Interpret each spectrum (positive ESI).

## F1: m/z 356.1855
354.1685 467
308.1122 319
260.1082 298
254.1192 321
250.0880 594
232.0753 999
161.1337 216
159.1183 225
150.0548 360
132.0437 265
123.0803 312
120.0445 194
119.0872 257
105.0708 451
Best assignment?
Best ion formula, uncertain: C21H26NO4+. Retention 4.9 min.

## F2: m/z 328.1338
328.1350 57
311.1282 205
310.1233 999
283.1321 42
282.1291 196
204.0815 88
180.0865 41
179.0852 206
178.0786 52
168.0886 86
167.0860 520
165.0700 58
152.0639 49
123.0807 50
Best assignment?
C22H18NO2+; most likely C22H17NO2 as [M+H]+. No structure assigned. Retention 4.9 min.
Annotated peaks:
- 165.0700 = C13H9+
- 167.0860 = C13H11+
- 179.0852 = C14H11+
- 204.0815 = C15H10N+
- 282.1291 = C21H16N+ (loss of CH2O2)
- 310.1233 = C22H16NO+ (loss of H2O)
- 328.1350 = precursor

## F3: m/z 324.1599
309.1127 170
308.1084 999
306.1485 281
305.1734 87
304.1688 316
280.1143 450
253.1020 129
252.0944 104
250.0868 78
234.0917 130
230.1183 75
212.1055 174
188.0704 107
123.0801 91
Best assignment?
Mass differences fit H2O to 306.1485. Retention 4.9 min.

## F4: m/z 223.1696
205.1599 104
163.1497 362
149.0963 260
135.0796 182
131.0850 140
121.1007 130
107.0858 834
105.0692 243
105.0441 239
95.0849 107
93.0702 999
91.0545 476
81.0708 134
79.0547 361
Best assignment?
C14H23O2+; most likely C14H22O2 as [M+H]+. No structure assigned. Retention 5.0 min.
Annotated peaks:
- 79.0547 = C6H7+
- 81.0708 = C6H9+
- 91.0545 = C7H7+
- 93.0702 = C7H9+
- 95.0849 = C7H11+
- 105.0692 = C8H9+
- 107.0858 = C8H11+
- 121.1007 = C9H13+
- 135.0796 = C9H11O+ (loss of C5H12O)
- 149.0963 = C10H13O+ (loss of C4H10O)
- 205.1599 = C14H21O+ (loss of H2O)

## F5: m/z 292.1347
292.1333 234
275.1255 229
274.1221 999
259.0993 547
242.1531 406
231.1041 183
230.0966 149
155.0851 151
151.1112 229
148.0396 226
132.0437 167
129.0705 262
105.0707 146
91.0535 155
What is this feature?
Small ions: 155.0851 C12H11+, 129.0705 C10H9+, 105.0707 C8H9+. Retention 5.1 min.

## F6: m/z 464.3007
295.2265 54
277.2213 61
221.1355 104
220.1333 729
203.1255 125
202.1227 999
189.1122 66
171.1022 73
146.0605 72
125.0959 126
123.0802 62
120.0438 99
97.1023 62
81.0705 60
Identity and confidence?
C26H42NO6+; most likely C26H41NO6 as [M+H]+. No structure assigned. Retention 5.1 min.
Annotated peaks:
- 81.0705 = C6H9+
- 120.0438 = C7H6NO+
- 125.0959 = C8H13O+
- 146.0605 = C9H8NO+
- 171.1022 = C9H15O3+
- 189.1122 = C9H17O4+
- 202.1227 = C13H16NO+
- 220.1333 = C13H18NO2+
- 295.2265 = C18H31O3+

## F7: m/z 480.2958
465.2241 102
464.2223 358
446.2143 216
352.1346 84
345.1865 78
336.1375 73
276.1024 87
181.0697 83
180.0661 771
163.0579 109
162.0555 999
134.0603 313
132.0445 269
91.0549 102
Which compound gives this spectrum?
Best ion formula, uncertain: C26H42NO7+. Retention 5.2 min.
Annotated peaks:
- 91.0549 = C7H7+
- 132.0445 = C8H6NO+
- 134.0603 = C8H8NO+
- 162.0555 = C9H8NO2+
- 180.0661 = C9H10NO3+

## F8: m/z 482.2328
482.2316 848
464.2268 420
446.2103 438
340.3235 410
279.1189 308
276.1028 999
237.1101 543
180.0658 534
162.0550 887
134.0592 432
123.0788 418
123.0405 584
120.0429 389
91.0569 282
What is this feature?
Mass differences fit 2 H2O to 446.2103. Retention 5.2 min.

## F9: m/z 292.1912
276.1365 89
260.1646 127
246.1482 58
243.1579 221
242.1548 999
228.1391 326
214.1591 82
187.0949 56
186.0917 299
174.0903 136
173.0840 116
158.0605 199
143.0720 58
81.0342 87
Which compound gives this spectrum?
C17H26NO3+; most likely C17H25NO3 as [M+H]+. No structure assigned. Retention 5.3 min.
Annotated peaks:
- 81.0342 = C5H5O+
- 158.0605 = C10H8NO+
- 173.0840 = C11H11NO+•
- 214.1591 = C15H20N+ (loss of C2H6O3)
- 228.1391 = C15H18NO+ (loss of C2H8O2)
- 242.1548 = C16H20NO+ (loss of CH6O2)
- 246.1482 = C15H20NO2+ (loss of C2H6O)
- 260.1646 = C16H22NO2+ (loss of CH4O)

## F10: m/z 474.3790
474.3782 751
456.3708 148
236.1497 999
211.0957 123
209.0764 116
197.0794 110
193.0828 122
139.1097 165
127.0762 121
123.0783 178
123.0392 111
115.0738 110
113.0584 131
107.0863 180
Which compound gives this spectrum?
Best ion formula, uncertain: C26H52NO6+. Retention 5.3 min.
Annotated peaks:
- 107.0863 = C8H11+
- 127.0762 = C7H11O2+
- 211.0957 = C11H15O4+
- 236.1497 = C10H22NO5+
- 456.3708 = C26H50NO5+ (loss of H2O)
- 474.3782 = precursor

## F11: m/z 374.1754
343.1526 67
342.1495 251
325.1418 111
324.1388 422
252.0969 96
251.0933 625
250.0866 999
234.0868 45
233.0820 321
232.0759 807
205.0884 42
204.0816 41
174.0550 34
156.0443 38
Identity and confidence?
C24H24NO3+; most likely C24H23NO3 as [M+H]+. No structure assigned. Retention 5.3 min.
Annotated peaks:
- 204.0816 = C15H10N+
- 232.0759 = C16H10NO+
- 250.0866 = C16H12NO2+
- 251.0933 = C16H13NO2+•
- 324.1388 = C23H18NO+ (loss of CH6O2)
- 342.1495 = C23H20NO2+ (loss of CH4O)

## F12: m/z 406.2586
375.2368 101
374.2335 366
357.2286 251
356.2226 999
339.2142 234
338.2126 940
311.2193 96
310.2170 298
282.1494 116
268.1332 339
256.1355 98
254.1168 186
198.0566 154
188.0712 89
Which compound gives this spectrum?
C23H36NO5+; most likely C23H35NO5 as [M+H]+. No structure assigned. Retention 5.4 min.
Annotated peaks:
- 188.0712 = C11H10NO2+
- 310.2170 = C21H28NO+ (loss of C2H8O4)
- 338.2126 = C22H28NO2+ (loss of CH8O3)
- 356.2226 = C22H30NO3+ (loss of CH6O2)
- 374.2335 = C22H32NO4+ (loss of CH4O)

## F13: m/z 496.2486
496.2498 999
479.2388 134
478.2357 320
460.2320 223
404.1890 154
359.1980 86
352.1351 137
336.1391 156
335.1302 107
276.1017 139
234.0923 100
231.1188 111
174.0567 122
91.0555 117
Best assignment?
Not annotated. Retention 5.4 min.

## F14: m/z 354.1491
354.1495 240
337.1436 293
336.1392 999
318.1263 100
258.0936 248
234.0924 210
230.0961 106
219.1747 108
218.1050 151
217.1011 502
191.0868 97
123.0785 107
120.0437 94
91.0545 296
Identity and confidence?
Mass differences fit H2O to 336.1392. Small ions: 91.0545 C7H7+. Formula candidates: C16H24N3O4S+ (score 0.33, explains 79%). Retention 5.4 min.

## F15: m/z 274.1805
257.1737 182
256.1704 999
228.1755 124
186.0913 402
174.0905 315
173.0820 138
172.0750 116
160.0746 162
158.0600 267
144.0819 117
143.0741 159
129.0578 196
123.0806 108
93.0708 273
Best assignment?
C17H24NO2+; most likely C17H23NO2 as [M+H]+. No structure assigned. Retention 5.5 min.
Annotated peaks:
- 93.0708 = C7H9+
- 129.0578 = C9H7N+•
- 144.0819 = C10H10N+
- 158.0600 = C10H8NO+
- 172.0750 = C11H10NO+
- 174.0905 = C11H12NO+
- 186.0913 = C12H12NO+ (loss of C5H12O)
- 228.1755 = C16H22N+ (loss of CH2O2)
- 256.1704 = C17H22NO+ (loss of H2O)
Possible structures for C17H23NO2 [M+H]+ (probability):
- CC1CCC2C(C1)Nc1c(C(=O)O)cccc1C2(C)C 31%
- none of these 69%

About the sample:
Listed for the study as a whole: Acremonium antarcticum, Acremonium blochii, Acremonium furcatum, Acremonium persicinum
Instrument: impact HD
Preparation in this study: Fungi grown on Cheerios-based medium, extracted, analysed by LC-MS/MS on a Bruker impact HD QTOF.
Method: LC-MS/MS, Bruker impact HD
Medium: Cheerios-based medium
Title: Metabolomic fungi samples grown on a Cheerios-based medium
